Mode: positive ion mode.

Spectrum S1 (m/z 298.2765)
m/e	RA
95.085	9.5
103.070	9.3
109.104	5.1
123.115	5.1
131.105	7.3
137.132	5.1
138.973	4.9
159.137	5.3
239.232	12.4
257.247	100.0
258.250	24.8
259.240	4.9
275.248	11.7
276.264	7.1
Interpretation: Ion formula probably C18H36NO2+. Retention 0.9 min.

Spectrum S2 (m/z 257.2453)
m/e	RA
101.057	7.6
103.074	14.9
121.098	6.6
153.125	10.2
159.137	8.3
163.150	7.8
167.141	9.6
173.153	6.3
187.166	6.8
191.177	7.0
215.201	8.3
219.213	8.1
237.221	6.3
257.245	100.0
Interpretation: Assigned ions: 215.201 C13H27O2+, 191.177 C14H23+, 187.166 C11H23O2+, 173.153 C10H21O2+, 159.137 C9H19O2+, 103.074 C5H11O2+. Ion formula probably C16H33O2+. Retention 1.0 min.

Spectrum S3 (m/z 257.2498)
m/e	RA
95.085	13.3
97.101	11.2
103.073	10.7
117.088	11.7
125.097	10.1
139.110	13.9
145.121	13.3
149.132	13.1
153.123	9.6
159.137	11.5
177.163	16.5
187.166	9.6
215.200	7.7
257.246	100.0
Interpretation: Ion formula probably C16H33O2+. A better scan would help confirm this. Retention 1.2 min.

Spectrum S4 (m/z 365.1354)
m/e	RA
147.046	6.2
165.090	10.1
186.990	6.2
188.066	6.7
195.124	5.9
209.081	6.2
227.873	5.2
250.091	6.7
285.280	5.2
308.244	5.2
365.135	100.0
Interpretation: Ion formula probably C20H22NaO5+. Another ion of the same compound would help confirm this. Retention 1.3 min.

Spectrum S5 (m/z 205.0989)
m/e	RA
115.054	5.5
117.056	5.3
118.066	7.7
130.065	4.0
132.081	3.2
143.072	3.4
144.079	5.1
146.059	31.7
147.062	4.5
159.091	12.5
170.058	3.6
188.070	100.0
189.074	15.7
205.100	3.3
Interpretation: Likely Tryptophan, NC(Cc1c[nH]c2ccccc12)C(=O)O (C11H12N2O2, [M+H]+). Class: Indoles and derivatives. Retention 1.3 min.
Possible structures for C11H12N2O2 [M+H]+ (probability): Tryptophan, NC(Cc1c[nH]c2ccccc12)C(=O)O (82%) | other (18%)

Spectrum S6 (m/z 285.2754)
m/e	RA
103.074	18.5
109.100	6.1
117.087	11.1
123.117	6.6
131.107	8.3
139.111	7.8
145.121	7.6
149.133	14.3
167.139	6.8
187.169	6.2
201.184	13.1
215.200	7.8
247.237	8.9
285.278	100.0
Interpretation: C18H37O2+; most likely C18H36O2 as [M+H]+. No structure assigned. A better scan would help confirm this. Retention 1.4 min.

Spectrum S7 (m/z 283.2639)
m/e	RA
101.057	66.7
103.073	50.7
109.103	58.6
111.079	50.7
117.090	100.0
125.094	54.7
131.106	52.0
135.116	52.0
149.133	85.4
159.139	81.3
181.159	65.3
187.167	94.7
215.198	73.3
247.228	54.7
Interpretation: Ion formula probably C18H35O2+. Retention 1.5 min.

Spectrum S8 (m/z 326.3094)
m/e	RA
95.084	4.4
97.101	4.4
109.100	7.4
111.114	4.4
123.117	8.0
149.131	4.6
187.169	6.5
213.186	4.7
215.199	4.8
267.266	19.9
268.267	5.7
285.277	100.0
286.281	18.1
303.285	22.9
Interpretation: Main product ions: 285.277 C18H37O2+, 267.266 C18H35O+, 123.117 C9H15+, 109.100 C8H13+. Ion formula probably C20H40NO2+. Retention 1.7 min.

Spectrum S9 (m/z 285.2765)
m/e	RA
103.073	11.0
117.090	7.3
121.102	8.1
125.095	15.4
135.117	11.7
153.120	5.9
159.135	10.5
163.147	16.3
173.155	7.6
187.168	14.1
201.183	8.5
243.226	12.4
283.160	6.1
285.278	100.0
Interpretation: Main product ions: 187.168 C11H23O2+, 135.117 C10H15+, 125.095 C8H13O+, 103.073 C5H11O2+. Ion formula probably C18H37O2+. Retention 1.8 min.

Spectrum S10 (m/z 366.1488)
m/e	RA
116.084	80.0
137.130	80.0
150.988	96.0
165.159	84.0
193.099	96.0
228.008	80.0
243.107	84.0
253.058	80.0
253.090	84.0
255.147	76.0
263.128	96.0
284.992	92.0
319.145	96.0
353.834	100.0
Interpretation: Ion formula probably C16H25NNaO7+. Another ion of the same compound would help confirm this. Retention 1.9 min.

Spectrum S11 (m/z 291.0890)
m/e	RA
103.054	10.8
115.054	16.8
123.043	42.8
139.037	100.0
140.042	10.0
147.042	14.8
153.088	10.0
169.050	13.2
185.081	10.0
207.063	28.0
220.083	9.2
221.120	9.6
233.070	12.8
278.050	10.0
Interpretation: Tentatively epicatechin, Oc1cc(O)c2c(c1)OC(c1ccc(O)c(O)c1)C(O)C2 or a related isomer (C15H14O6, [M+H]+). Class: Flavonoids. Retention 2.0 min.
Possible structures for C15H14O6 [M+H]+ (probability): epicatechin, Oc1cc(O)c2c(c1)OC(c1ccc(O)c(O)c1)C(O)C2 (36%) | 3`,4,4`,5,7-Pentahydroxyflavan, Oc1cc(O)c2c(c1)OC(c1ccc(O)c(O)c1)CC2O (4%) | other (60%)

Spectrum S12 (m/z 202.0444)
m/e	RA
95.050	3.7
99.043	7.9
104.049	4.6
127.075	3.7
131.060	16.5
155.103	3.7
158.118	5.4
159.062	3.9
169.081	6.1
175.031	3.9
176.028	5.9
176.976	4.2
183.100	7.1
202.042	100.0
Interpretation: Peaks explained: 176.028 C8H6N3S+, 175.031 C9H7N2S+, 131.060 C8H7N2+, 104.049 C7H6N+. Tentatively Thiabendazole, c1ccc2[nH]c(-c3cscn3)nc2c1 (C10H7N3S, [M+H]+). Retention 2.1 min.

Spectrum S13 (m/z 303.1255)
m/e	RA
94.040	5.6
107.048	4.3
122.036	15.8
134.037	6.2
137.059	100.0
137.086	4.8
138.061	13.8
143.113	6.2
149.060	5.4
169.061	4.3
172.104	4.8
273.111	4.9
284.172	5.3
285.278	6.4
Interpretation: Peaks explained: 273.111 C16H17O4+, 149.060 C9H9O2+, 137.059 C8H9O2+. Ion formula probably C17H19O5+. Retention 2.2 min.

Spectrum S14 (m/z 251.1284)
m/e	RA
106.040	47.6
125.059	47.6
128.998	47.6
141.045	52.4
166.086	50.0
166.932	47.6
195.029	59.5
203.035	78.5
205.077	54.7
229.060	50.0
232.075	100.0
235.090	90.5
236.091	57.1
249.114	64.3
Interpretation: Ion formula probably C14H19O4+. Possibly formed in the source. Retention 2.2 min.

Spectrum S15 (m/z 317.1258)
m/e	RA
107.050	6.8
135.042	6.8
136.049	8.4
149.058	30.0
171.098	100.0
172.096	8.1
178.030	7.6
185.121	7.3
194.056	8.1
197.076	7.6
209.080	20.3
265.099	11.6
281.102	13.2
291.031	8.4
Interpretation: Ion formula probably C14H21O8+. A better scan would help confirm this. Much of the strong signal is not assigned to this ion. Retention 2.2 min.

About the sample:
Sample origin: Homo sapiens
Mass spectrometer: maXis
Preparation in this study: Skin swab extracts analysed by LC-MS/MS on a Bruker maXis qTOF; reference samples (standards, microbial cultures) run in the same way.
Material: skin swab
Study: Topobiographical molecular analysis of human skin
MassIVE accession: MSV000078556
